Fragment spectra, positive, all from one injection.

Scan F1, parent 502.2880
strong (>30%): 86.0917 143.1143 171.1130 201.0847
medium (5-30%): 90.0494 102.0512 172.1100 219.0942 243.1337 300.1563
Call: Ion C22H40N5O8+, likely [M+H]+ of C22H39N5O8; structure open. Elutes at 216 s.

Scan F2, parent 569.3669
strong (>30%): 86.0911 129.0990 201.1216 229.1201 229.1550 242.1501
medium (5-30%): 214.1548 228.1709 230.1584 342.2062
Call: Ion C27H49N6O7+, likely [M+H]+ of C27H48N6O7; structure open. Elutes at 313 s.
Peak formulas, by exact mass: m/z 214.1548 C10H20N3O2+; m/z 228.1709 C11H22N3O2+; m/z 229.1550 C11H21N2O3+; m/z 242.1501 C11H20N3O3+

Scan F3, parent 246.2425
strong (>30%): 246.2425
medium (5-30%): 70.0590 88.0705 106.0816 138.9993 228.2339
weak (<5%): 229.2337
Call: Ion formula C14H32NO2+; adduct and structure open. Elutes at 323 s.

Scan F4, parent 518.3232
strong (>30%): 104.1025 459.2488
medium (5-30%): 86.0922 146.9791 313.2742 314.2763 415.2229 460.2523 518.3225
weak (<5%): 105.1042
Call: Probably LPC 16:0, C24H50NO7P, as [M+Na]+. Elutes at 465 s.
Peak formulas, by exact mass: m/z 313.2742 C19H37O3+; m/z 415.2229 C19H37NaO6P+; m/z 459.2488 C21H41NaO7P+ loss of C3H9N; m/z 518.3225 C24H50NNaO7P+ precursor

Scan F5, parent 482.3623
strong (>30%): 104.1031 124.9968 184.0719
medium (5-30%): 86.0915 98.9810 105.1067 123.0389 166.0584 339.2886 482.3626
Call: Ion formula C24H53NO6P+; adduct and structure open. This scan alone may not settle the call. Elutes at 476 s.

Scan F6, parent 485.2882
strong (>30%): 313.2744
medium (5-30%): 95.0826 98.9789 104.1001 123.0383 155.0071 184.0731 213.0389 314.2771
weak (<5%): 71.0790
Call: Probably LPG 16:0, C22H45O9P, as [M+H]+. This ion alone may not settle the call. Elutes at 479 s.
Peak formulas, by exact mass: m/z 213.0389 C9H9O6+; m/z 313.2744 C19H37O3+

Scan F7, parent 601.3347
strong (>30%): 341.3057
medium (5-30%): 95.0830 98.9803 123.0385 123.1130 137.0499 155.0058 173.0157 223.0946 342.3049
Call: Tentatively the lipid LPI 18:0 (C27H53O12P, [M+H]+). This ion alone may not settle the call. Elutes at 503 s.
Peak formulas, by exact mass: m/z 223.0946 C12H15O4+; m/z 341.3057 C21H41O3+

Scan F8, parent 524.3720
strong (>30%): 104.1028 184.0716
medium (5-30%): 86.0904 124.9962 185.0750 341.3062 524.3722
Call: Ion formula C26H55NO7P+; adduct and structure open. Likely class: Glycerophospholipids. This scan alone may not settle the call. Elutes at 510 s.
Peak formulas, by exact mass: m/z 184.0716 C5H15NO4P+; m/z 341.3062 C21H41O3+; m/z 524.3722 C26H55NO7P+ precursor

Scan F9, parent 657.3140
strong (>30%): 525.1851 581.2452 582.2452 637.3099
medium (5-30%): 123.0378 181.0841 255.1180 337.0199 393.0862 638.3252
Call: Losses from the precursor: HF to 637.3099. No confident formula. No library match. Elutes at 593 s.

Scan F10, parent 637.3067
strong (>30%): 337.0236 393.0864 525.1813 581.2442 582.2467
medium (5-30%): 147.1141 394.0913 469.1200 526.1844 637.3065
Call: Tentative composition C33H51O8P2+. Elutes at 594 s.
Peak formulas, by exact mass: m/z 393.0864 C15H23O8P2+; m/z 469.1200 C21H27O8P2+; m/z 525.1813 C25H35O8P2+; m/z 581.2442 C29H43O8P2+ loss of C4H8; m/z 637.3065 C33H51O8P2+ precursor
Structure candidates for C33H50O8P2 [M+H]+, most likely first: 0.47 CC(C)(C)c1ccc(OP2(=O)OCC3(CO2)COP(=O)(Oc2ccc(C(C)(C)C)cc2C(C)(C)C)OC3)c(C(C)(C)C)c1; 0.53 not listed

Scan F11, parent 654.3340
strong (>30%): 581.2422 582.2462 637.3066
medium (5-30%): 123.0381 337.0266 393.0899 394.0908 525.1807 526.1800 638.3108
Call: Tentative composition C33H54NO8P2+. The call may need more than this one scan. Elutes at 596 s.
Peak formulas, by exact mass: m/z 525.1807 C25H35O8P2+; m/z 581.2422 C29H43O8P2+ loss of C4H11N; m/z 637.3066 C33H51O8P2+ loss of NH3

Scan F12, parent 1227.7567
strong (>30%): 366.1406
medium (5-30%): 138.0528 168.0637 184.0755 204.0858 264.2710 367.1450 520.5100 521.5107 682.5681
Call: [M+H]+ of C60H110N2O23; a weak lead is CCCCCCCCCCCCCC=CC(O)C(COC1OC(CO)C(OC2OC(CO)C(OC3OC(CO)C(O)C(O)C3NC(C)=O)C(OC3OC(CO)C(O)C(O)C3O)C2O)C(O)C1O)NC(=O)CCCCCCCCCCCCCCC or something close to it. Elutes at 654 s.
Peak formulas, by exact mass: m/z 168.0637 C8H10NO3+; m/z 184.0755 C12H10NO+; m/z 204.0858 C8H14NO5+; m/z 366.1406 C14H24NO10+

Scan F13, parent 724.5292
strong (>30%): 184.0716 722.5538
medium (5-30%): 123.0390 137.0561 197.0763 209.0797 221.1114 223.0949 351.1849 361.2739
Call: Tentative composition C41H75NO7P+. Likely class: Glycerophospholipids. Elutes at 714 s.
Peak formulas, by exact mass: m/z 184.0716 C5H15NO4P+; m/z 209.0797 C11H13O4+; m/z 223.0949 C12H15O4+; m/z 361.2739 C23H37O3+

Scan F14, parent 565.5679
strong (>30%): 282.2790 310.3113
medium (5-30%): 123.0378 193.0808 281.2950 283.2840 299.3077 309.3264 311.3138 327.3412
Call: Tentative composition C36H73N2O2+. This scan alone may not settle the call. Elutes at 720 s.
Peak formulas, by exact mass: m/z 281.2950 C18H37N2+; m/z 282.2790 C18H36NO+; m/z 309.3264 C20H41N2+; m/z 310.3113 C20H40NO+
Structure candidates for C36H72N2O2 [M+H]+, most likely first: 0.25 N-[2-(hexadecanoylamino)ethyl]octadecanamide, CCCCCCCCCCCCCCCCCC(=O)NCCNC(=O)CCCCCCCCCCCCCCC; 0.07 N-[4-(hexadecanoylamino)butyl]hexadecanamide, CCCCCCCCCCCCCCCC(=O)NCCCCNC(=O)CCCCCCCCCCCCCCC; 0.68 not listed

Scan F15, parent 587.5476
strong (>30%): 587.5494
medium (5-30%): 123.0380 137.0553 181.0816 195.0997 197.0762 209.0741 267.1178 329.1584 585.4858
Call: Tentative composition C36H72N2NaO2+. This ion alone may not settle the call. Elutes at 720 s.

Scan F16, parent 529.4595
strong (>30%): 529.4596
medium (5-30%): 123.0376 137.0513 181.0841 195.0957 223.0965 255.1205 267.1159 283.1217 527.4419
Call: Ion formula C33H62NaO3+; adduct and structure open. This ion alone may not settle the call. Elutes at 722 s.

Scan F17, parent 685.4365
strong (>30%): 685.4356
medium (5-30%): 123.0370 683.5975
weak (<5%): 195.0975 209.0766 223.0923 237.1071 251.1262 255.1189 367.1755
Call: Ion formula C42H63NaO4P+; adduct and structure open. This ion alone may not settle the call. Elutes at 822 s.

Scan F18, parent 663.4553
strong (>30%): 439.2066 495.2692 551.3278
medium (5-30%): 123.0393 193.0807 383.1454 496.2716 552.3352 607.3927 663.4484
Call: [M+H]+ of C42H63O4P; probably Tris(2,4-di-tert-butylphenyl)phosphate, CC(C)(C)c1ccc(OP(=O)(Oc2ccc(C(C)(C)C)cc2C(C)(C)C)Oc2ccc(C(C)(C)C)cc2C(C)(C)C)c(C(C)(C)C)c1 or a near isomer. This scan alone may not settle the call. Elutes at 823 s.
Peak formulas, by exact mass: m/z 495.2692 C30H40O4P+; m/z 551.3278 C34H48O4P+; m/z 607.3927 C38H56O4P+ loss of C4H8; m/z 663.4484 C42H64O4P+ precursor
Structure candidates for C42H63O4P [M+H]+, most likely first: 0.42 Tris(2,4-di-tert-butylphenyl)phosphate, CC(C)(C)c1ccc(OP(=O)(Oc2ccc(C(C)(C)C)cc2C(C)(C)C)Oc2ccc(C(C)(C)C)cc2C(C)(C)C)c(C(C)(C)C)c1; 0.04 tris(2,5-ditert-butylphenyl) phosphate, CC(C)(C)c1ccc(C(C)(C)C)c(OP(=O)(Oc2cc(C(C)(C)C)ccc2C(C)(C)C)Oc2cc(C(C)(C)C)ccc2C(C)(C)C)c1; 0.03 tris(2,6-ditert-butylphenyl) phosphate, CC(C)(C)c1cccc(C(C)(C)C)c1OP(=O)(Oc1c(C(C)(C)C)cccc1C(C)(C)C)Oc1c(C(C)(C)C)cccc1C(C)(C)C; 0.51 not listed

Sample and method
Sample origin: Homo sapiens
Instrument: maXis
Sample metadata: material: sputum; extract: ethyl acetate and methanol; clinical group: cystic fibrosis; method: Bruker maXis Impact II, C18 reversed-phase LC-MS/MS
Study: Longitudinal CF Sputum Samples
Accession: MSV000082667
